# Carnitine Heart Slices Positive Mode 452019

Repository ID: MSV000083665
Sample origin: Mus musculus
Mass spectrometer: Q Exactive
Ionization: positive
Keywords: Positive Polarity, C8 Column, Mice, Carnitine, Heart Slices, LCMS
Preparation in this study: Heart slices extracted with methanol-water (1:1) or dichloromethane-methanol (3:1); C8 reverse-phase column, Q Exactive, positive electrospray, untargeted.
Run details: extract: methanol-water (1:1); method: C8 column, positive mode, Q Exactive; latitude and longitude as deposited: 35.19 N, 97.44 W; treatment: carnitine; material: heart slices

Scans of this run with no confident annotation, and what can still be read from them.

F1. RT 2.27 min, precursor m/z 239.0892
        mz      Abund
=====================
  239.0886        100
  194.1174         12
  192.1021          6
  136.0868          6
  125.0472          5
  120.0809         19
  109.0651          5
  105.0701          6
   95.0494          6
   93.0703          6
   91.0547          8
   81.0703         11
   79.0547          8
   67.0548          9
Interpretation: By mass alone: 136.0868 C7H10N3+, 120.0809 C8H10N+, 109.0651 C7H9O+, 93.0703 C7H9+, 81.0703 C6H9+, 79.0547 C6H7+, 67.0548 C5H7+. Often a marker: 120.0809 (phenylalanine immonium); isomers are possible.

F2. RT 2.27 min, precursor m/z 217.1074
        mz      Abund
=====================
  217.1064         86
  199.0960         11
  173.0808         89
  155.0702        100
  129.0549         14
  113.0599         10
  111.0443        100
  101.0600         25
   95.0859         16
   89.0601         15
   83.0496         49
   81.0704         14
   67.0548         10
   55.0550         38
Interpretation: Likely formula C10H16O5 ([M+H]+, ion C10H17O5+).
Peaks:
55.0550 = C4H7+ (loss of C6H10O5)
67.0548 = C5H7+ (loss of C5H10O5)
81.0704 = C6H9+ (loss of C4H8O5)
83.0496 = C5H7O+ (loss of C5H10O4)
89.0601 = C4H9O2+ (loss of C6H8O3)
95.0859 = C7H11+ (loss of C3H6O5)
101.0600 = C5H9O2+ (loss of C5H8O3)
111.0443 = C6H7O2+ (loss of C4H10O3)
113.0599 = C6H9O2+ (loss of C4H8O3)
129.0549 = C6H9O3+ (loss of C4H8O2)
155.0702 = C8H11O3+ (loss of C2H6O2)
173.0808 = C8H13O4+ (loss of C2H4O)
199.0960 = C10H15O4+ (loss of H2O)
217.1064 = C10H17O5+ precursor
Candidates, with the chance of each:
Lactone G (AA-DEG), O=C1CCCCC(=O)OCCOCCO1 as [M+H]+ (0.30)
bis(2-hydroxyethyl) hexanedioate, O=C(CCCCC(=O)OCCO)OCCO as [M+H-H2O]+ (0.14)
something else (0.56)

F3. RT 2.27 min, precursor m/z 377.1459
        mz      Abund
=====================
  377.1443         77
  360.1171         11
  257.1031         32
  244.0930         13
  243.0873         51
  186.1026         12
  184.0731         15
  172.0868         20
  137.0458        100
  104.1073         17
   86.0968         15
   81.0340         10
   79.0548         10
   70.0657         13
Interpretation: [M+H]+ of C17H20N4O6; best candidate, uncertain: Riboflavin, Cc1cc2nc3c(=O)[nH]c(=O)nc-3n(CC(O)C(O)C(O)CO)c2cc1C.
Peaks:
70.0657 = C4H8N+
79.0548 = C6H7+
81.0340 = C5H5O+
86.0968 = C5H12N+
104.1073 = C5H14NO+
172.0868 = C10H10N3+
184.0731 = C7H10N3O3+ (loss of C10H11NO3)
186.1026 = C11H12N3+ (loss of C6H9NO6)
377.1443 = C17H21N4O6+ precursor
Candidates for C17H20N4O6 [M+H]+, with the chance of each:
Riboflavin, Cc1cc2nc3c(=O)[nH]c(=O)nc-3n(CC(O)C(O)C(O)CO)c2cc1C (0.61)
Cc1cc2nc3[nH]c(=O)n(CC(O)C(O)C(O)CO)c(=O)c3nc2cc1C (0.06)
Cc1cc(CC(O)C(O)C(O)CO)c2nc3[nH]c(=O)[nH]c(=O)c3nc2c1C (0.06)
Cc1ccc2nc3c(=O)[nH]c(=O)nc-3n(CC(O)C(O)C(O)CO)c2c1C (0.03)
something else (0.24)

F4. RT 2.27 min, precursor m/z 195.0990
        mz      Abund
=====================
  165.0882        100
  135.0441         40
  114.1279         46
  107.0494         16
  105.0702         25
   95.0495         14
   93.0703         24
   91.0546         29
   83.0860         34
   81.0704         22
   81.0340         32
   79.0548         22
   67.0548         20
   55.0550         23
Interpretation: Ion formula probably C9H16NaO3+. This spectrum alone may not be enough to confirm it.
Peaks:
55.0550 = C4H7+ (loss of C5H9NaO3)
67.0548 = C5H7+ (loss of C4H9NaO3)
79.0548 = C6H7+ (loss of C3H9NaO3)
81.0340 = C5H5O+ (loss of C4H11NaO2)
81.0704 = C6H9+ (loss of C3H7NaO3)
83.0860 = C6H11+ (loss of C3H5NaO3)
91.0546 = C7H7+ (loss of C2H9NaO3)
93.0703 = C7H9+ (loss of C2H7NaO3)
95.0495 = C6H7O+ (loss of C3H9NaO2)
105.0702 = C8H9+ (loss of CH7NaO3)
107.0494 = C7H7O+ (loss of C2H9NaO2)
165.0882 = C8H14NaO2+ (loss of CH2O)

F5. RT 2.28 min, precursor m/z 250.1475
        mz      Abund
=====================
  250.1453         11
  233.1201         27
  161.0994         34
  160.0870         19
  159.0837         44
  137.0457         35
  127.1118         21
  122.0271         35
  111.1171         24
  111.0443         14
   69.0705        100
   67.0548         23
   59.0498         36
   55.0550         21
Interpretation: Likely formula C11H23NO3S ([M+H]+, ion C11H24NO3S+). This scan alone may not settle the call.
Peaks:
55.0550 = C4H7+ (loss of C7H17NO3S)
59.0498 = C3H7O+ (loss of C8H17NO2S)
67.0548 = C5H7+ (loss of C6H17NO3S)
69.0705 = C5H9+ (loss of C6H15NO3S)
111.0443 = C6H7O2+ (loss of C5H17NOS)
111.1171 = C8H15+ (loss of C3H9NO3S)
122.0271 = C3H8NO2S+ (loss of C8H16O)
127.1118 = C8H15O+ (loss of C3H9NO2S)
159.0837 = C8H15OS+ (loss of C3H9NO2)
161.0994 = C8H17OS+ (loss of C3H7NO2)
233.1201 = C11H21O3S+ (loss of NH3)
250.1453 = C11H24NO3S+ precursor
Candidates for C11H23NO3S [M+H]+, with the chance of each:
2-amino-3-(8-hydroxyoctylsulfanyl)propanoic acid, NC(CSCCCCCCCCO)C(=O)O (0.11)
CCCCCC(CCO)SCC(N)C(=O)O (in silico) (0.07)
something else (0.82)

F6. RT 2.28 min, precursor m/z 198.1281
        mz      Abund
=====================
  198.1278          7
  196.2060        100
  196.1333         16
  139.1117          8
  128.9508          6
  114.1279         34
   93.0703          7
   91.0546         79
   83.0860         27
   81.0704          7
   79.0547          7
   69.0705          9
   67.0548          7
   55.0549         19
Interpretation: Ion formula probably C14H16N+.

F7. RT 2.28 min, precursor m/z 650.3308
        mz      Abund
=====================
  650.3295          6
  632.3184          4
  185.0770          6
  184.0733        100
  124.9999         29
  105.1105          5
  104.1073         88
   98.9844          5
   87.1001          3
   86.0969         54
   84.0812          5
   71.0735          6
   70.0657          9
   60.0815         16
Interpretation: Ion formula probably C30H53NO12P+.
Peaks:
60.0815 = C3H10N+
70.0657 = C4H8N+
84.0812 = C5H10N+
86.0969 = C5H12N+
98.9844 = H4O4P+
104.1073 = C5H14NO+
124.9999 = C2H6O4P+
184.0733 = C5H15NO4P+
650.3295 = C30H53NO12P+ precursor

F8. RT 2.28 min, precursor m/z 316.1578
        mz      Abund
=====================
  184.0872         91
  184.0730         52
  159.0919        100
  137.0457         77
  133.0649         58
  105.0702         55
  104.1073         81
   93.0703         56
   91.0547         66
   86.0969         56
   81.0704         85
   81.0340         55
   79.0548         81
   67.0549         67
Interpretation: By mass alone: 159.0919 C10H11N2+, 105.0702 C8H9+, 104.1073 C5H14NO+, 93.0703 C7H9+, 91.0547 C7H7+, 86.0969 C5H12N+, 81.0704 C6H9+, 81.0340 C5H5O+, 79.0548 C6H7+, 67.0549 C5H7+. Often a marker: 159.0919 (tryptophan immonium), 104.1073 (choline), 91.0547 (benzyl or tropylium); isomers are possible.

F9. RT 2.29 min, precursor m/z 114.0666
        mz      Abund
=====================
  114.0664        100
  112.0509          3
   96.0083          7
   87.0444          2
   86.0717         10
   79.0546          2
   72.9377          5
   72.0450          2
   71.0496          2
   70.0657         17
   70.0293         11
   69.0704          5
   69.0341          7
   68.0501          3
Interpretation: Likely formula C4H7N3O ([M+H]+, ion C4H8N3O+).

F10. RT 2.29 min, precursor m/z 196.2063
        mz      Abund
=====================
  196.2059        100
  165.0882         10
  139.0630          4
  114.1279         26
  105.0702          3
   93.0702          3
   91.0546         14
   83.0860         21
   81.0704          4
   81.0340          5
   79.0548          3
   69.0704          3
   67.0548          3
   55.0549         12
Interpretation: Likely formula C13H25N ([M+H]+, ion C13H26N+).
Peaks:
55.0549 = C4H7+ (loss of C9H19N)
67.0548 = C5H7+ (loss of C8H19N)
69.0704 = C5H9+ (loss of C8H17N)
79.0548 = C6H7+ (loss of C7H19N)
81.0704 = C6H9+ (loss of C7H17N)
83.0860 = C6H11+ (loss of C7H15N)
93.0702 = C7H9+ (loss of C6H17N)
114.1279 = C7H16N+ (loss of C6H10)
196.2059 = C13H26N+ precursor
Candidates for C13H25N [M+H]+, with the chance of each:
N,N-Dicyclohexylmethylamine, CN(C1CCCCC1)C1CCCCC1 (0.15)
something else (0.85)

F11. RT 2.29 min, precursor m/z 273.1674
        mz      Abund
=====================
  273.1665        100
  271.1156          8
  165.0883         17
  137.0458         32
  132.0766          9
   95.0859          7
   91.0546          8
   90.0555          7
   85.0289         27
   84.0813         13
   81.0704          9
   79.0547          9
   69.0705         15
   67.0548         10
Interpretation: By mass alone: 95.0859 C7H11+, 91.0546 C7H7+, 84.0813 C5H10N+, 81.0704 C6H9+, 79.0547 C6H7+, 69.0705 C5H9+, 67.0548 C5H7+. Often a marker: 91.0546 (benzyl or tropylium), 84.0813 (lysine or pipecolate immonium); isomers are possible.

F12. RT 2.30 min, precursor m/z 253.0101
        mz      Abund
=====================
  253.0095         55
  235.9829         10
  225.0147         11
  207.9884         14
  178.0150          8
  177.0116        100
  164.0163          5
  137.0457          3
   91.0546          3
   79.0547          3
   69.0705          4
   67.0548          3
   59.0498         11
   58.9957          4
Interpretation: [M+H]+ of C10H8N2O2S2; best candidate, uncertain: Oc1ccc2nc(C3=NC(O)CS3)sc2c1.
Peaks:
164.0163 = C8H6NOS+ (loss of C2H3NOS)
177.0116 = C8H5N2OS+ (loss of C2H4OS)
207.9884 = C9H6NOS2+ (loss of CH3NO)
225.0147 = C9H9N2OS2+ (loss of CO)
235.9829 = C10H6NO2S2+ (loss of NH3)
253.0095 = C10H9N2O2S2+ precursor
Candidates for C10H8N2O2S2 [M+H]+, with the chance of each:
Oc1ccc2nc(C3=NC(O)CS3)sc2c1 (0.56)
something else (0.44)

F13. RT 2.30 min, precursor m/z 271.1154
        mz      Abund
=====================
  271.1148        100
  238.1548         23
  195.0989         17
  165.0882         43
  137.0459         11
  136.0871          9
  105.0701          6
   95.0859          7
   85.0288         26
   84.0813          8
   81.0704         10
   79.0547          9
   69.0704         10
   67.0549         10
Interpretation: By mass alone: 136.0871 C7H10N3+, 105.0701 C8H9+, 95.0859 C7H11+, 85.0288 C4H5O2+, 84.0813 C5H10N+, 81.0704 C6H9+, 79.0547 C6H7+, 69.0704 C5H9+, 67.0549 C5H7+. Often a marker: 84.0813 (lysine or pipecolate immonium); isomers are possible.

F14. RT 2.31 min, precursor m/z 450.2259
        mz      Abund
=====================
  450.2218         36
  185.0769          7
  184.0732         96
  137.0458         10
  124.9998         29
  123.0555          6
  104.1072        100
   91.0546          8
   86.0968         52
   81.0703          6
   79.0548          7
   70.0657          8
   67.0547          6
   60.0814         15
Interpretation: By mass alone: 104.1072 C5H14NO+, 91.0546 C7H7+, 86.0968 C5H12N+, 81.0703 C6H9+, 79.0548 C6H7+, 70.0657 C4H8N+, 67.0547 C5H7+, 60.0814 C3H10N+. Often a marker: 104.1072 (choline); isomers are possible.

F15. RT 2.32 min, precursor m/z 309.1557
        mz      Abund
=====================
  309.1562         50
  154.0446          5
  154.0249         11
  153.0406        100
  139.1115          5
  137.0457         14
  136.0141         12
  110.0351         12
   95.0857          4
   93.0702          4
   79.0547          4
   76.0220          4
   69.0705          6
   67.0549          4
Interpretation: Ranked ion formulas (unconfirmed): C14H21N4O4+, score 0.78. If right, neutral C14H20N4O4, [M+H]+. Under C14H21N4O4+: peaks explained: 154.0249 C5H4N3O3+, 153.0406 C5H5N4O2+, 139.1115 C9H15O+, 137.0457 C5H5N4O+, 110.0351 C4H4N3O+, 95.0857 C7H11+, 93.0702 C7H9+, 79.0547 C6H7+, 69.0705 C5H9+, 67.0549 C5H7+.
